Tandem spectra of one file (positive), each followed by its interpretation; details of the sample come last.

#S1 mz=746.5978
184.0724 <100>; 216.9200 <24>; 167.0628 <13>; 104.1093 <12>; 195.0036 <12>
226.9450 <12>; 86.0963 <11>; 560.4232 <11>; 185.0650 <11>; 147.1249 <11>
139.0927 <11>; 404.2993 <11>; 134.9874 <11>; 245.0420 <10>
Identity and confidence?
Fragments with one fitting formula: 147.1249 C5H15N4O+, 86.0963 C5H12N+. No formula scored well. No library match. Retention time: 679 s.

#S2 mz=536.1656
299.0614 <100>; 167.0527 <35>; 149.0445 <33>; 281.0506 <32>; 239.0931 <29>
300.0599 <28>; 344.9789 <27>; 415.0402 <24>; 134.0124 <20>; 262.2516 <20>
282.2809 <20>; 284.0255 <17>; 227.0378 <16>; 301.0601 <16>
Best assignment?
No formula scored well. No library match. Retention time: 680 s.

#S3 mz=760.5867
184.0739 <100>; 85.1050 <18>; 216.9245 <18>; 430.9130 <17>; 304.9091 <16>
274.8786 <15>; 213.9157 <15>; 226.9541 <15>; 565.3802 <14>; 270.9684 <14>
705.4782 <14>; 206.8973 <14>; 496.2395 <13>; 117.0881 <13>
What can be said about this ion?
Likely the lipid PC 34:1 (C42H82NO8P, [M+H]+). Much of the strong signal is not assigned to this ion. Retention time: 783 s.

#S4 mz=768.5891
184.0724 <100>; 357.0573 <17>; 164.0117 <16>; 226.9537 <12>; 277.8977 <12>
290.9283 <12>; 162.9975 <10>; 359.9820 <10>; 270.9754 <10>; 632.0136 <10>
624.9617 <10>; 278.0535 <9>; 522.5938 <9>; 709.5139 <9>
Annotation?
Main product ions: 709.5139 C41H74O7P+, 522.5938 C36H76N+, 164.0117 C4H7NO4P+. Ion formula probably C44H83NO7P+. Class: Glycerophospholipids. (p = 0.81). Retention time: 784 s.

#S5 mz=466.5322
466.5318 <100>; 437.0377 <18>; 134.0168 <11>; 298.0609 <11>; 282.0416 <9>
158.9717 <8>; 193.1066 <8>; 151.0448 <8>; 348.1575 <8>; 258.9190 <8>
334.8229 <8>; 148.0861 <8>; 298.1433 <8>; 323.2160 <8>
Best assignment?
Ion formula probably C32H68N+. This scan alone may not settle the call. Retention time: 796 s.

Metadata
Sample origin: Homo sapiens
Mass spectrometer: maXis
Preparation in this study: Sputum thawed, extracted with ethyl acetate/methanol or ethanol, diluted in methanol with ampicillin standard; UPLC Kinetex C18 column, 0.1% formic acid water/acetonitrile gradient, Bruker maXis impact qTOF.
Material: sputum
Method: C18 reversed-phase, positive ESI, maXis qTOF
Dataset: Cross Sectional CF Sputum Samples
Tags: cystic fibrosis, sputum
Accession: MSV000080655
